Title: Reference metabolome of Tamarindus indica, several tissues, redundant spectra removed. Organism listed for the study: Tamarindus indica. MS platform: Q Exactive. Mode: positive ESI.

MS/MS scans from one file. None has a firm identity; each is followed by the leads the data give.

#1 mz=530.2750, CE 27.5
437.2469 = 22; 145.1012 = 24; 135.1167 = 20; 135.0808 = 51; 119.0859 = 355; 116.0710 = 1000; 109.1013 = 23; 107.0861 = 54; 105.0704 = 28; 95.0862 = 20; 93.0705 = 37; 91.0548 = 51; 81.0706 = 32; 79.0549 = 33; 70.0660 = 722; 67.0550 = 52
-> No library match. No formula scored well. Fragments with one fitting formula: 135.0808 C9H11O+, 119.0859 C9H11+, 116.0710 C5H10NO2+, 107.0861 C8H11+, 91.0548 C7H7+.

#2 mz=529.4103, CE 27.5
455.3734 = 472 [C27H51O5+ (loss of C3H6O2)]; 437.3633 = 333 [C27H49O4+ (loss of C3H8O3)]; 399.3469 = 452 [C24H47O4+ (loss of C6H10O3)]; 363.3260 = 243 [C24H43O2+ (loss of C6H14O5)]; 149.1327 = 188 [C11H17+]; 135.1168 = 234 [C10H15+]; 131.0856 = 158 [C10H11+]; 121.1015 = 305 [C9H13+]; 119.0856 = 126 [C9H11+]; 117.0701 = 123 [C9H9+]; 109.1016 = 338 [C8H13+]; 107.0860 = 332 [C8H11+]; 105.0703 = 198 [C8H9+]; 97.1017 = 275 [C7H13+]; 97.0652 = 175 [C6H9O+]; 95.0861 = 770 [C7H11+]; 93.0705 = 605 [C7H9+]; 91.0548 = 305 [C7H7+]; 85.1018 = 136 [C6H13+]; 83.0862 = 492 [C6H11+]; 81.0706 = 1000 [C6H9+]; 79.0549 = 537 [C6H7+]; 71.0863 = 240 [C5H11+]; 69.0707 = 664 [C5H9+]; 67.0551 = 868 [C5H7+]; 57.0708 = 413 [C4H9+]; 57.0344 = 204 [C3H5O+]; 55.0551 = 491 [C4H7+]
-> Ion formula probably C30H57O7+.

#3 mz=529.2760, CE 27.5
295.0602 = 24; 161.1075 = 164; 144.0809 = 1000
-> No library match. Candidate ion formulas, none certain: C25H41N2O10+ (score 0.29, explains 70%). Fragments with one fitting formula: 161.1075 C10H13N2+, 144.0809 C10H10N+.

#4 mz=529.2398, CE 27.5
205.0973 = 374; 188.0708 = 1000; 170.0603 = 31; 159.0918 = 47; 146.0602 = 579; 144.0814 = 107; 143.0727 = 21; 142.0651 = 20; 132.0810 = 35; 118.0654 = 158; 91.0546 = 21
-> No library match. No formula scored well. Fragments with one fitting formula: 144.0814 C10H10N+, 118.0654 C8H8N+.

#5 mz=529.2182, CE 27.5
529.2173 = 138 [precursor]; 498.1772 = 47 [C26H28NO9+ (loss of CH5N)]; 379.0817 = 55; 323.0913 = 23; 283.0598 = 71 [C16H11O5+]; 175.1230 = 223 [C11H15N2+]; 163.0390 = 294 [C9H7O3+]; 145.0284 = 39; 144.0808 = 1000 [C10H10N+]; 139.0388 = 26; 135.0438 = 35; 132.0809 = 225 [C9H10N+]; 117.0701 = 32; 111.0444 = 28; 86.0971 = 33; 72.0815 = 29; 70.0659 = 53 [C4H8N+]
-> Ion formula probably C27H33N2O9+.

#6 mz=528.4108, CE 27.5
511.3844 = 36; 327.2014 = 232 [C14H31O8+]; 275.2017 = 31; 229.2165 = 31; 221.1382 = 64 [C10H21O5+]; 185.1899 = 78 [C12H25O+]; 177.1122 = 275 [C8H17O4+]; 133.0861 = 690 [C6H13O3+]; 131.0857 = 28; 131.0706 = 52 [C6H11O3+]; 127.1483 = 81 [C9H19+]; 107.0858 = 43 [C8H11+]; 105.0702 = 44 [C8H9+]; 103.0757 = 52 [C5H11O2+]; 95.0861 = 38; 93.0705 = 44 [C7H9+]; 91.0549 = 58 [C7H7+]; 89.0603 = 905 [C4H9O2+]; 87.0447 = 69 [C4H7O2+]; 85.1018 = 554 [C6H13+]; 81.0705 = 64 [C6H9+]; 79.0551 = 56 [C6H7+]; 71.0863 = 1000 [C5H11+]; 69.0707 = 51 [C5H9+]; 67.0550 = 54 [C5H7+]; 59.0500 = 212 [C3H7O+]; 57.0708 = 534 [C4H9+]; 55.0550 = 56 [C4H7+]
-> Tentatively CCCCCCCCCCOCCOCCOCCOCCOCCOCCOCCOCCO or a related isomer (C26H54O9, [M+NH4]+). Likely class: Organooxygen compounds.
Structure candidates for C26H54O9 [M+NH4]+, most likely first: CCCCCCCCCCOCCOCCOCCOCCOCCOCCOCCOCCO: 0.68 | something else: 0.32

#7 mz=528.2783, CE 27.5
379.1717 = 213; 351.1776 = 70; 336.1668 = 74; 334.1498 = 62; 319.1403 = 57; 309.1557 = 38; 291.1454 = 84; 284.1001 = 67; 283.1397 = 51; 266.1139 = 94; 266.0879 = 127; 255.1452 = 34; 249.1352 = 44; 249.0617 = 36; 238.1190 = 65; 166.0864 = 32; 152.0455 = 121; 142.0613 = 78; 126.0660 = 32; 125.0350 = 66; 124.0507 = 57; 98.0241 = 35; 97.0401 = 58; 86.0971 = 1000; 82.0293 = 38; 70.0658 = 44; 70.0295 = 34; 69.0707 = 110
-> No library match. No formula scored well. Fragments with one fitting formula: 152.0455 C6H6N3O2+, 142.0613 C5H8N3O2+, 125.0350 C5H5N2O2+, 124.0507 C5H6N3O+, 97.0401 C4H5N2O+.

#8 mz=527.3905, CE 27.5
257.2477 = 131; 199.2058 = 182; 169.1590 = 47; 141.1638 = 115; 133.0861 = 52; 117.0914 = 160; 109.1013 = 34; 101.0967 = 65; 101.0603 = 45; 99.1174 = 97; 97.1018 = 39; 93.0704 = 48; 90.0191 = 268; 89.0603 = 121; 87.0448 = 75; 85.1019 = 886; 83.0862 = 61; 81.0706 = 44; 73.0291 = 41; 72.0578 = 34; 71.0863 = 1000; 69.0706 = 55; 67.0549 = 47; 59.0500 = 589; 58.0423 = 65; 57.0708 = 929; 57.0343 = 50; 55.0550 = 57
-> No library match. No formula scored well. Fragments with one fitting formula: 141.1638 C10H21+, 133.0861 C6H13O3+, 117.0914 C6H13O2+, 101.0967 C6H13O+, 99.1174 C7H15+, 89.0603 C4H9O2+.

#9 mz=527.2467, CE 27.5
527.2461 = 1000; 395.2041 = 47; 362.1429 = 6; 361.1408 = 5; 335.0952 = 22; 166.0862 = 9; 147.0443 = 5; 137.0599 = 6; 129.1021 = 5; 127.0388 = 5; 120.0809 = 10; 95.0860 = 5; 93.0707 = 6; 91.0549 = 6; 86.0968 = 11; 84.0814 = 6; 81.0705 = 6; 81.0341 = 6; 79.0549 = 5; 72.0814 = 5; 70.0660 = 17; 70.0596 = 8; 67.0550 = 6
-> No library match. No formula scored well. Neutral losses: C5H8O4 to 395.2041. Fragments with one fitting formula: 137.0599 C8H9O2+, 129.1021 C6H13N2O+, 127.0388 C6H7O3+, 120.0809 C8H10N+, 95.0860 C7H11+, 86.0968 C5H12N+, 72.0814 C4H10N+.

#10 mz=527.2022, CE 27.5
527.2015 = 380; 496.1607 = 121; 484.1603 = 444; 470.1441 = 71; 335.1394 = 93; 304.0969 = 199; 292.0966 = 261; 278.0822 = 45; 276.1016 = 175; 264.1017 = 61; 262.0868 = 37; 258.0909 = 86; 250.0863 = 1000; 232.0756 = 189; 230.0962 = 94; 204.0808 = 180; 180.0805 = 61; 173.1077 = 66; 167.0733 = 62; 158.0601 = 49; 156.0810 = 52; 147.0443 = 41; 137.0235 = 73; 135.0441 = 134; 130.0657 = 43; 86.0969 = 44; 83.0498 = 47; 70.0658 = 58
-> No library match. Candidate ion formulas, none certain: C27H31N2O9+ (score 0.53, explains 93%). Under C27H31N2O9+: peaks explained: 496.1607 C26H26NO9+, 484.1603 C25H26NO9+, 470.1441 C24H24NO9+, 335.1394 C20H19N2O3+, 304.0969 C19H14NO3+, 292.0966 C18H14NO3+, 278.0822 C17H12NO3+, 276.1016 C18H14NO2+, 264.1017 C17H14NO2+, 258.0909 C18H12NO+, 250.0863 C16H12NO2+, 232.0756 C16H10NO+, 230.0962 C17H12N+, 204.0808 C15H10N+, 180.0805 C13H10N+, 173.1077 C11H13N2+, 158.0601 C10H8NO+, 156.0810 C11H10N+, 147.0443 C9H7O2+, 137.0235 C7H5O3+, 135.0441 C8H7O2+, 130.0657 C9H8N+, 86.0969 C5H12N+, 83.0498 C5H7O+, 70.0658 C4H8N+. Neutral losses: CH5N to 496.1607.

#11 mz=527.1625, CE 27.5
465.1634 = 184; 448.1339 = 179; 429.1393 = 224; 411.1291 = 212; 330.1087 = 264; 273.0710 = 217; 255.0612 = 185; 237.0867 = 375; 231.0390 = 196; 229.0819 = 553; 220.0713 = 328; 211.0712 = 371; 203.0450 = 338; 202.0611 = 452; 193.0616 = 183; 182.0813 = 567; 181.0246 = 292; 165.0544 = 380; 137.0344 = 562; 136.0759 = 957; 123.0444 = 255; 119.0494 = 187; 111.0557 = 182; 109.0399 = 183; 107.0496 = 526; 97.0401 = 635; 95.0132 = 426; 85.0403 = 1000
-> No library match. No formula scored well. Fragments with one fitting formula: 137.0344 C6H5N2O2+, 136.0759 C8H10NO+, 123.0444 C7H7O2+, 111.0557 C5H7N2O+, 109.0399 C5H5N2O+, 107.0496 C7H7O+, 97.0401 C4H5N2O+, 95.0132 C5H3O2+.

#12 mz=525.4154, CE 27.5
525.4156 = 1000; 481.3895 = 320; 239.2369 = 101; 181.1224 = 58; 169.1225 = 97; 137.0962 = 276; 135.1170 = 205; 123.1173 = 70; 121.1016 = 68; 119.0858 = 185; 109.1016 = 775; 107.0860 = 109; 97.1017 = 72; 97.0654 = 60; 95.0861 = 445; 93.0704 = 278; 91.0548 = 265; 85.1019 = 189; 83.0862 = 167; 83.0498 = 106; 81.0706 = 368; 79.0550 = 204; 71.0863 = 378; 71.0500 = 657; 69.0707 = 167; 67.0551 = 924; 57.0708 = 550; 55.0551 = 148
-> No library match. No formula scored well. Fragments with one fitting formula: 169.1225 C10H17O2+, 137.0962 C9H13O+, 135.1170 C10H15+, 123.1173 C9H15+, 121.1016 C9H13+, 119.0858 C9H11+, 109.1016 C8H13+, 107.0860 C8H11+, 97.1017 C7H13+, 97.0654 C6H9O+, 95.0861 C7H11+, 93.0704 C7H9+, 91.0548 C7H7+.

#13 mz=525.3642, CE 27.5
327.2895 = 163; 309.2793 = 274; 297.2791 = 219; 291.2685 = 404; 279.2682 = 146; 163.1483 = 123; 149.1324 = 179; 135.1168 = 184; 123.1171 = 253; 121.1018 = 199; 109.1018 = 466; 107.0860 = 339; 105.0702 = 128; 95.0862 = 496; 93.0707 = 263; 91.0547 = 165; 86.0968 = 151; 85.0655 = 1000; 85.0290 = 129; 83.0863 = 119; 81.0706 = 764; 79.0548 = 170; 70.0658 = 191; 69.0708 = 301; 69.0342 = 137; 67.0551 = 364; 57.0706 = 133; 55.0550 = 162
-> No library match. No formula scored well. Fragments with one fitting formula: 163.1483 C12H19+, 149.1324 C11H17+, 135.1168 C10H15+, 123.1171 C9H15+, 121.1018 C9H13+, 109.1018 C8H13+, 107.0860 C8H11+, 105.0702 C8H9+, 91.0547 C7H7+, 86.0968 C5H12N+, 79.0548 C6H7+.

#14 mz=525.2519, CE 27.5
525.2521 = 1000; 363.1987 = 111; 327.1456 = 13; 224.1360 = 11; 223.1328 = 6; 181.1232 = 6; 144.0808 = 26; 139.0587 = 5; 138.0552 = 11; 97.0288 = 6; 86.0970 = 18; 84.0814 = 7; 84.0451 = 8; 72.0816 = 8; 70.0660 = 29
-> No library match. No formula scored well. Neutral losses: C6H10O5 to 363.1987. Fragments with one fitting formula: 144.0808 C10H10N+, 138.0552 C7H8NO2+, 97.0288 C5H5O2+, 86.0970 C5H12N+.

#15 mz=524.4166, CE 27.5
474.3936 = 29; 271.2633 = 141 [C17H35O2+]; 213.2212 = 131 [C14H29O+]; 211.1329 = 24; 161.0807 = 20; 155.1796 = 78 [C11H23+]; 117.0914 = 150 [C6H13O2+]; 113.1327 = 52 [C8H17+]; 105.0701 = 27; 101.0965 = 25; 99.1174 = 114 [C7H15+]; 97.1020 = 47 [C7H13+]; 95.0863 = 35; 91.0546 = 25; 89.0605 = 29; 87.0448 = 25; 85.1019 = 596 [C6H13+]; 83.0863 = 47 [C6H11+]; 81.0705 = 55 [C6H9+]; 81.0342 = 23; 73.0292 = 325 [C3H5O2+]; 71.0863 = 723 [C5H11+]; 69.0707 = 46 [C5H9+]; 67.0549 = 39; 59.0501 = 363 [C3H7O+]; 57.0708 = 1000 [C4H9+]; 55.0551 = 36
-> Ion C27H58NO8+, likely [M+NH4]+ of C27H54O8; structure open.

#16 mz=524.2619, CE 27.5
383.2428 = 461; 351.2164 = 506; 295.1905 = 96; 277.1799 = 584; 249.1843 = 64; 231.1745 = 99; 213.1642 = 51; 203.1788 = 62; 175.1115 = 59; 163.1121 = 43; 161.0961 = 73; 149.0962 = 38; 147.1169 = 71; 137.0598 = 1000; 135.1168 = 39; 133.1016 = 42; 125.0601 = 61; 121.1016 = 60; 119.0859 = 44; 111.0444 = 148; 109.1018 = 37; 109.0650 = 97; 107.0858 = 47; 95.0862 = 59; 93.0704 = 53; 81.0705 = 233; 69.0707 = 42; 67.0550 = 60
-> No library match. Candidate ion formulas, none certain: C28H39NNaO7+ (score 0.14, explains 81%). Neutral losses: C2H8NO4P to 383.2428. Fragments with one fitting formula: 147.1169 C11H15+, 125.0601 C7H9O2+, 121.1016 C9H13+, 111.0444 C6H7O2+, 109.0650 C7H9O+, 93.0704 C7H9+.

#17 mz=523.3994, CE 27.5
523.3997 = 1000 [precursor]; 211.1328 = 474 [C12H19O3+]; 193.1225 = 442 [C12H17O2+]; 175.1119 = 99 [C12H15O+]; 157.1016 = 90 [C12H13+]; 147.1168 = 94 [C11H15+]; 129.0701 = 66 [C10H9+]; 119.0859 = 133 [C9H11+]; 111.0809 = 84 [C7H11O+]; 109.1016 = 160 [C8H13+]; 105.0703 = 131 [C8H9+]; 97.1017 = 71 [C7H13+]; 95.0860 = 337 [C7H11+]; 95.0497 = 177 [C6H7O+]; 93.0705 = 101 [C7H9+]; 91.0548 = 212 [C7H7+]; 85.1019 = 162 [C6H13+]; 85.0291 = 211 [C4H5O2+]; 83.0862 = 238 [C6H11+]; 81.0705 = 354 [C6H9+]; 81.0342 = 410 [C5H5O+]; 79.0549 = 145 [C6H7+]; 71.0863 = 299 [C5H11+]; 69.0707 = 112 [C5H9+]; 67.0550 = 288 [C5H7+]; 57.0708 = 446 [C4H9+]; 57.0344 = 86 [C3H5O+]; 55.0552 = 160 [C4H7+]
-> Ion formula probably C31H55O6+.

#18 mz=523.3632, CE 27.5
505.3521 = 297 [C30H49O6+ (loss of H2O)]; 335.2583 = 691 [C21H35O3+ (loss of C9H16O4)]; 261.2217 = 724 [C18H29O+]; 245.1386 = 835 [C12H21O5+]; 227.1279 = 615 [C12H19O4+]; 189.1122 = 675 [C9H17O4+]; 173.1333 = 149 [C13H17+]; 149.1324 = 153 [C11H17+]; 145.1008 = 175 [C11H13+]; 135.1171 = 233 [C10H15+]; 131.0860 = 264 [C10H11+]; 125.0963 = 782 [C8H13O+]; 123.1170 = 175 [C9H15+]; 121.1016 = 319 [C9H13+]; 119.0857 = 154 [C9H11+]; 109.1017 = 376 [C8H13+]; 107.0860 = 688 [C8H11+]; 105.0701 = 221 [C8H9+]; 97.1017 = 987 [C7H13+]; 95.0861 = 643 [C7H11+]; 93.0705 = 689 [C7H9+]; 91.0548 = 327 [C7H7+]; 83.0862 = 467 [C6H11+]; 81.0706 = 1000 [C6H9+]; 79.0550 = 751 [C6H7+]; 69.0707 = 302 [C5H9+]; 67.0551 = 980 [C5H7+]; 55.0551 = 895 [C4H7+]
-> Ion formula probably C30H51O7+.

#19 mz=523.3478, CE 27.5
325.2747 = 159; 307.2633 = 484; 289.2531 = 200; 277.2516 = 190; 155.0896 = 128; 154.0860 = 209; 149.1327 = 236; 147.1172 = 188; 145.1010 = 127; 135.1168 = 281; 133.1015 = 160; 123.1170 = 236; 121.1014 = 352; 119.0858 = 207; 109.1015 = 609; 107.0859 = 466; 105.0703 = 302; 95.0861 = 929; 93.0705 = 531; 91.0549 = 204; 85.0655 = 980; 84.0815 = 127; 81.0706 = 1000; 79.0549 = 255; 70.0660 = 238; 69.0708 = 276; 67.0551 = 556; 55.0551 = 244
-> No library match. No formula scored well. Fragments with one fitting formula: 154.0860 C8H12NO2+, 149.1327 C11H17+, 147.1172 C11H15+, 145.1010 C11H13+, 135.1168 C10H15+, 133.1015 C10H13+, 123.1170 C9H15+, 121.1014 C9H13+, 119.0858 C9H11+, 109.1015 C8H13+, 107.0859 C8H11+, 105.0703 C8H9+, 95.0861 C7H11+.
